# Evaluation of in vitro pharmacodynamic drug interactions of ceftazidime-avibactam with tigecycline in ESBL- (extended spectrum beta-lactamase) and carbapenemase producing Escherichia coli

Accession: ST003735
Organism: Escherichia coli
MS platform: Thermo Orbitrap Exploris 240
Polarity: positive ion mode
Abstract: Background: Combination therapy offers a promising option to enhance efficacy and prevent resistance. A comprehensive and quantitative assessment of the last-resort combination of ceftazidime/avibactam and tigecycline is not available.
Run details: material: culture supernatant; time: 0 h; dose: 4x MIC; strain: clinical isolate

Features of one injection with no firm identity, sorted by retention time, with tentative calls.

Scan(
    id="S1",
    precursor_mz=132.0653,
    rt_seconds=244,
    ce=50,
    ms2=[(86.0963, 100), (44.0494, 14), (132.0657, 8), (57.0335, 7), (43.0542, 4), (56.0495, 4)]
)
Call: Ion formula C5H10NO3+; adduct and structure open. Much of the strong signal is not assigned to this ion. The spectrum may be mixed.

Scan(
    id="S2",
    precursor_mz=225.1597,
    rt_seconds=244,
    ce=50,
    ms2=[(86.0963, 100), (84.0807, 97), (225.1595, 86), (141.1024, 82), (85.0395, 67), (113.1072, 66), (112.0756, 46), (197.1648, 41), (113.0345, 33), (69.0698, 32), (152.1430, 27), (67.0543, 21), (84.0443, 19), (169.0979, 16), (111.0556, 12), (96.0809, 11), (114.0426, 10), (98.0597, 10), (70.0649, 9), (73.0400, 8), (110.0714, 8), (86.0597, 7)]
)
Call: C12H21N2O2+; most likely C12H20N2O2 as [M+H]+. No structure assigned.
Annotated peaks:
  67.0543 = C5H7+
  69.0698 = C5H9+
  70.0649 = C4H8N+
  73.0400 = C2H5N2O+
  84.0443 = C4H6NO+
  84.0807 = C5H10N+
  85.0395 = C3H5N2O+
  86.0597 = C4H8NO+
  86.0963 = C5H12N+
  96.0809 = C6H10N+
  98.0597 = C5H8NO+
  111.0556 = C5H7N2O+
  112.0756 = C6H10NO+
  113.0345 = C4H5N2O2+
  113.1072 = C6H13N2+
  141.1024 = C7H13N2O+ (C5H8O lost)
  152.1430 = C10H18N+ (C2H3NO2 lost)
  169.0979 = C8H13N2O2+ (C4H8 lost)
  197.1648 = C11H21N2O+ (CO lost)
  225.1595 = C12H21N2O2+ precursor

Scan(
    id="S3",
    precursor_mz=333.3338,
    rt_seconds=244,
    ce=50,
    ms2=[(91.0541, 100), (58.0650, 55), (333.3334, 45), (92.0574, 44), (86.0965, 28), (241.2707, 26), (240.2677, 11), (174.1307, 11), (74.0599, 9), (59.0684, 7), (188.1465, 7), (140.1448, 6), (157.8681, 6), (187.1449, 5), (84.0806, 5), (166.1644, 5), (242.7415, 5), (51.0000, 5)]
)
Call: Tentatively Benzyl-dimethyl-tetradecylammonium, CCCCCCCCCCCCCC[N+](C)(C)Cc1ccccc1 or a related isomer (C23H42N, [M]+). What was isolated is the M+1 isotope of that ion. The spectrum may be mixed.

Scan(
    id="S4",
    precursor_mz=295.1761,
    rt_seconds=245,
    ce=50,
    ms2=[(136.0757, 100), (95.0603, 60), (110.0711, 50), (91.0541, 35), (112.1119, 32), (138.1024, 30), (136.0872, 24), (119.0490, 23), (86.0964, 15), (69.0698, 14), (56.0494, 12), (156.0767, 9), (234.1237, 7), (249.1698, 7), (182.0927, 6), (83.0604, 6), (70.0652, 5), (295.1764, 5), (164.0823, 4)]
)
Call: Tentative composition C14H23N4O3+. The spectrum may be mixed.
Annotated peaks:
  56.0494 = C3H6N+
  69.0698 = C5H9+
  70.0652 = C4H8N+
  83.0604 = C4H7N2+
  86.0964 = C5H12N+
  91.0541 = C7H7+
  95.0603 = C5H7N2+
  110.0711 = C5H8N3+
  112.1119 = C7H14N+
  119.0490 = C8H7O+
  136.0757 = C8H10NO+
  136.0872 = C7H10N3+
  138.1024 = C7H12N3+
  156.0767 = C6H10N3O2+
  164.0823 = C8H10N3O+
  182.0927 = C8H12N3O2+
  234.1237 = C12H16N3O2+ (C2H7NO lost)
  249.1698 = C13H21N4O+ (CH2O2 lost)
  295.1764 = C14H23N4O3+ precursor

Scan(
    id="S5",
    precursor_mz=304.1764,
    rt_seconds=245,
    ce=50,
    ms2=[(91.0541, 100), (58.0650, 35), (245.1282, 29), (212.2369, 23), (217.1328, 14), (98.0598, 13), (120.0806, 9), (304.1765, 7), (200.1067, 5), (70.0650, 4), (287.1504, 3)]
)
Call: Likely N=C(N)NCCCC1NC(=O)C(Cc2ccccc2)NC1=O or a close isomer (C15H21N5O2, [M+H]+). Class: Carboxylic acids and derivatives. The spectrum may be mixed.
Chance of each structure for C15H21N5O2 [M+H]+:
  N=C(N)NCCCC1NC(=O)C(Cc2ccccc2)NC1=O (76%)
  other (24%)
Annotated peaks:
  58.0650 = C3H8N+
  70.0650 = C4H8N+
  91.0541 = C7H7+
  98.0598 = C5H8NO+
  120.0806 = C8H10N+
  200.1067 = C13H14NO+
  217.1328 = C13H17N2O+ (C2H5N3O lost)
  245.1282 = C14H17N2O2+ (CH5N3 lost)
  304.1765 = C15H22N5O2+ precursor

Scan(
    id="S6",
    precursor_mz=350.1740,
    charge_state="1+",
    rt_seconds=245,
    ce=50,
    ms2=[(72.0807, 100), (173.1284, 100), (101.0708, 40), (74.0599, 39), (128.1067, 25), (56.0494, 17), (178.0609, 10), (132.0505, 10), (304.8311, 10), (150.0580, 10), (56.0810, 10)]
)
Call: Tentatively Thr-Val-Met, CSCCC(NC(=O)C(NC(=O)C(N)C(C)O)C(C)C)C(=O)O or a related isomer (C14H27N3O5S, [M+H]+). Class: Carboxylic acids and derivatives.
Chance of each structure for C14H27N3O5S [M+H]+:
  Thr-Val-Met, CSCCC(NC(=O)C(NC(=O)C(N)C(C)O)C(C)C)C(=O)O (66%)
  Val-Thr-Met, CSCCC(NC(=O)C(NC(=O)C(N)C(C)C)C(C)O)C(=O)O (5%)
  other (29%)
Annotated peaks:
  56.0494 = C3H6N+
  72.0807 = C4H10N+
  74.0599 = C3H8NO+
  101.0708 = C4H9N2O+
  128.1067 = C7H14NO+
  150.0580 = C5H12NO2S+
  173.1284 = C8H17N2O2+
  178.0609 = C8H8N3O2+

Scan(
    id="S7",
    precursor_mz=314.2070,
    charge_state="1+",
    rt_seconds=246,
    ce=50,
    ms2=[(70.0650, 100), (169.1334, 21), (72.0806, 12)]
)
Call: Tentatively Pro-Val-Val, CC(C)C(NC(=O)C(NC(=O)C1CCCN1)C(C)C)C(=O)O or a related isomer (C15H27N3O4, [M+H]+).
Chance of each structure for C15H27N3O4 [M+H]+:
  Pro-Val-Val, CC(C)C(NC(=O)C(NC(=O)C1CCCN1)C(C)C)C(=O)O (67%)
  other (33%)
Annotated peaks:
  70.0650 = C4H8N+
  72.0806 = C4H10N+
  169.1334 = C9H17N2O+

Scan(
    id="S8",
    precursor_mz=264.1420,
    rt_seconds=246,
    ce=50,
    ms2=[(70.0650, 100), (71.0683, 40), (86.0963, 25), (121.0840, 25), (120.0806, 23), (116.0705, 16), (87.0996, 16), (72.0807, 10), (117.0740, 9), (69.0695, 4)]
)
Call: Tentative composition C14H19N2O3+. What was isolated is the M+1 isotope of that ion.

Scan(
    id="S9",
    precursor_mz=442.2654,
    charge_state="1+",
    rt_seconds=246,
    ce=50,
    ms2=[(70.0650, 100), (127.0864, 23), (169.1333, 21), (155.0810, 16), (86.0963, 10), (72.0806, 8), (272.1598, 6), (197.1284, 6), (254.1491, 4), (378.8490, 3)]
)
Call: Tentatively CC(C)CC(N)C(=O)N1CCCC1C(=O)NCC(=O)NC(C(=O)NCC(=O)O)C(C)C or a related isomer (C20H35N5O6, [M+H]+). Class: Polypeptides.
Annotated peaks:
  70.0650 = C4H8N+
  72.0806 = C4H10N+
  86.0963 = C5H12N+
  127.0864 = C6H11N2O+
  155.0810 = C7H11N2O2+
  169.1333 = C9H17N2O+
  197.1284 = C10H17N2O2+
  272.1598 = C12H22N3O4+

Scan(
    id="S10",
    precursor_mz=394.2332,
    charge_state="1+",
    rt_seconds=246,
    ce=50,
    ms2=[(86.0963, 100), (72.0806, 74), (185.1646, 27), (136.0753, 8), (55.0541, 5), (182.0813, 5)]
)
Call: Tentatively Leu-Val-Tyr, CC(C)CC(N)C(=O)NC(C(=O)NC(Cc1ccc(O)cc1)C(=O)O)C(C)C or a related isomer (C20H31N3O5, [M+H]+). Class: Polypeptides.
Chance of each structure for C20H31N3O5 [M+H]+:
  Leu-Val-Tyr, CC(C)CC(N)C(=O)NC(C(=O)NC(Cc1ccc(O)cc1)C(=O)O)C(C)C (41%)
  Ile-Val-Tyr, CCC(C)C(N)C(=O)NC(C(=O)NC(Cc1ccc(O)cc1)C(=O)O)C(C)C (12%)
  other (47%)
Annotated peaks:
  55.0541 = C4H7+
  72.0806 = C4H10N+
  86.0963 = C5H12N+
  136.0753 = C8H10NO+
  182.0813 = C9H12NO3+
  185.1646 = C10H21N2O+

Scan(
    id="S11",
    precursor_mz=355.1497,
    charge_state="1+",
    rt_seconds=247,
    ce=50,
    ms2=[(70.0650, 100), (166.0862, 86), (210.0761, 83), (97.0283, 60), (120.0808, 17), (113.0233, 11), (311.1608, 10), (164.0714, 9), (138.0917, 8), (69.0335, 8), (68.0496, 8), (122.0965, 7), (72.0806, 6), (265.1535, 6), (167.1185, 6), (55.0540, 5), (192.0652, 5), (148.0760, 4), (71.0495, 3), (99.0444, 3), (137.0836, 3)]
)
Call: C16H23N2O7+; most likely C16H22N2O7 as [M+H]+. No structure assigned. Class: Carboxylic acids and derivatives.
Annotated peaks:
  55.0540 = C4H7+
  68.0496 = C4H6N+
  69.0335 = C4H5O+
  70.0650 = C4H8N+
  72.0806 = C4H10N+
  97.0283 = C5H5O2+
  113.0233 = C5H5O3+
  120.0808 = C8H10N+
  122.0965 = C8H12N+
  138.0917 = C8H12NO+
  164.0714 = C9H10NO2+
  166.0862 = C9H12NO2+
  167.1185 = C9H15N2O+
  192.0652 = C10H10NO3+
  210.0761 = C10H12NO4+
  265.1535 = C14H21N2O3+ (C2H2O4 lost)
  311.1608 = C15H23N2O5+ (CO2 lost)

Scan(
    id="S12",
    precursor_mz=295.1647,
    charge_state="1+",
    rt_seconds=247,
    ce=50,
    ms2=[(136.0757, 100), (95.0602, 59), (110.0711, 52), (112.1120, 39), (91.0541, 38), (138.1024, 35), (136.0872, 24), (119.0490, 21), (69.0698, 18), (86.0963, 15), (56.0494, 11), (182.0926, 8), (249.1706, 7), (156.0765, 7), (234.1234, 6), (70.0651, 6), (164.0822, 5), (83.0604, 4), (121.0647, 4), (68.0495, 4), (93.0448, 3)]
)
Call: Tentatively H-Tyr-Ile-OH, CCC(C)C(NC(=O)C(N)Cc1ccc(O)cc1)C(=O)O or a related isomer (C15H22N2O4, [M+H]+). Class: Carboxylic acids and derivatives.
Chance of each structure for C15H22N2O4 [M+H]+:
  H-Tyr-Ile-OH, CCC(C)C(NC(=O)C(N)Cc1ccc(O)cc1)C(=O)O (25%)
  H-Tyr-Leu-OH, CC(C)CC(NC(=O)C(N)Cc1ccc(O)cc1)C(=O)O (7%)
  other (68%)
Annotated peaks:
  56.0494 = C3H6N+
  69.0698 = C5H9+
  70.0651 = C4H8N+
  86.0963 = C5H12N+
  91.0541 = C7H7+
  95.0602 = C5H7N2+
  112.1120 = C7H14N+
  119.0490 = C8H7O+
  136.0757 = C8H10NO+
  136.0872 = C9H12O+•

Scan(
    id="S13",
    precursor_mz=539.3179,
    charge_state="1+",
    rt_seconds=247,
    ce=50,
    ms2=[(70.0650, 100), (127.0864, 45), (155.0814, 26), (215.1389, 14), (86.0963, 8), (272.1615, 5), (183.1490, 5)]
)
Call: Tentatively CCC(C)C(NC(=O)C1CCCN1C(=O)CN)C(=O)NCC(=O)N1CCCC1C(=O)NC(C(=O)O)C(C)C or a related isomer (C25H42N6O7, [M+H]+). Class: Polypeptides.
Chance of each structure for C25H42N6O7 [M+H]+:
  CCC(C)C(NC(=O)C1CCCN1C(=O)CN)C(=O)NCC(=O)N1CCCC1C(=O)NC(C(=O)O)C(C)C (24%)
  CC(C)CC(NC(=O)C1CCCN1C(=O)CN)C(=O)NCC(=O)N1CCCC1C(=O)NC(C(=O)O)C(C)C (in silico) (5%)
  other (71%)
Annotated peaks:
  70.0650 = C4H8N+
  86.0963 = C5H12N+
  127.0864 = C6H11N2O+
  155.0814 = C7H11N2O2+
  183.1490 = C10H19N2O+
  215.1389 = C10H19N2O3+

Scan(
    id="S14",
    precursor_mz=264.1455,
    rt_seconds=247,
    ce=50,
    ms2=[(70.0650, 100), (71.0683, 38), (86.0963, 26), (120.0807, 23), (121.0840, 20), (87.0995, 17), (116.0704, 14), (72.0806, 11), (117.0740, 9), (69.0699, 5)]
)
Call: C11H23N2O3S+; most likely C11H22N2O3S as [M+H]+. No structure assigned. Class: Carboxylic acids and derivatives. What was isolated is the M+1 isotope of that ion. The spectrum may be mixed.

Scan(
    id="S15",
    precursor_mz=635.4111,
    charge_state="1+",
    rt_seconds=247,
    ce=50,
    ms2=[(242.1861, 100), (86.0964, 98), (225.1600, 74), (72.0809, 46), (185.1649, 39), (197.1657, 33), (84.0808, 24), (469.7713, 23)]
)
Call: Tentative composition C32H55N6O7+.
Annotated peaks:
  72.0809 = C4H10N+
  84.0808 = C5H10N+
  86.0964 = C5H12N+
  185.1649 = C10H21N2O+
  225.1600 = C12H21N2O2+
  242.1861 = C12H24N3O2+

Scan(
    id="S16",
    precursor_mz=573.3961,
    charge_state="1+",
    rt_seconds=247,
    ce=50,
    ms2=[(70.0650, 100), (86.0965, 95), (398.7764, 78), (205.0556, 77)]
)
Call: Tentative composition C27H53N6O7+.
Annotated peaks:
  70.0650 = C4H8N+
  86.0965 = C5H12N+
  205.0556 = C5H9N4O5+

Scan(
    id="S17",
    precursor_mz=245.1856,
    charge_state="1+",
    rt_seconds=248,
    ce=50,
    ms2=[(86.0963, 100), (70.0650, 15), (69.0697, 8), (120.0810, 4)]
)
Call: Tentatively H-Leu-Ile-OH, CCC(C)C(NC(=O)C(N)CC(C)C)C(=O)O or a related isomer (C12H24N2O3, [M+H]+). Class: Carboxylic acids and derivatives.
Annotated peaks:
  69.0697 = C5H9+
  70.0650 = C4H8N+
  86.0963 = C5H12N+

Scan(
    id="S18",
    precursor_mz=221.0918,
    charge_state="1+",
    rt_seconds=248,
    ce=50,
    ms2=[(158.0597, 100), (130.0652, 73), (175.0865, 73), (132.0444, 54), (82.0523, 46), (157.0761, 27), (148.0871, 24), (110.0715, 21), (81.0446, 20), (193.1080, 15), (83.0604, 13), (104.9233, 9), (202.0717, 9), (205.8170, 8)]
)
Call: Tentatively Oxindolylalanine, NC(CC1C(=O)Nc2ccccc21)C(=O)O (C11H12N2O3, [M+H]+).
Chance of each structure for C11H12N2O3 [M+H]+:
  Oxindolylalanine, NC(CC1C(=O)Nc2ccccc21)C(=O)O (58%)
  O=C(O)C1CC2c3ccccc3NOC2N1 (6%)
  O=C(O)C1CC2(O)c3ccccc3NC2N1 (5%)
  other (31%)
Annotated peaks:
  81.0446 = C4H5N2+
  83.0604 = C4H7N2+
  130.0652 = C9H8N+ (C2H5NO3 lost)
  132.0444 = C8H6NO+ (C3H7NO2 lost)
  157.0761 = C10H9N2+ (CH2O2 + H2O lost)
  158.0597 = C10H8NO+ (CH5NO2 lost)
  175.0865 = C10H11N2O+ (CH2O2 lost)

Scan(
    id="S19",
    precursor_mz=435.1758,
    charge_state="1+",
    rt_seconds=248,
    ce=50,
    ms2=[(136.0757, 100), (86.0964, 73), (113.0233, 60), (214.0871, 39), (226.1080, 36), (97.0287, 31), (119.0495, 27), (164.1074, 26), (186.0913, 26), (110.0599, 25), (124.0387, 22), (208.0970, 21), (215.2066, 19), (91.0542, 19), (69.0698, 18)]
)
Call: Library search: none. Formula: undetermined. By mass alone: 136.0757 C8H10NO+, 113.0233 C5H5O3+, 110.0599 C6H8NO+, 97.0287 C5H5O2+, 91.0542 C7H7+, 86.0964 C5H12N+, 69.0698 C5H9+.
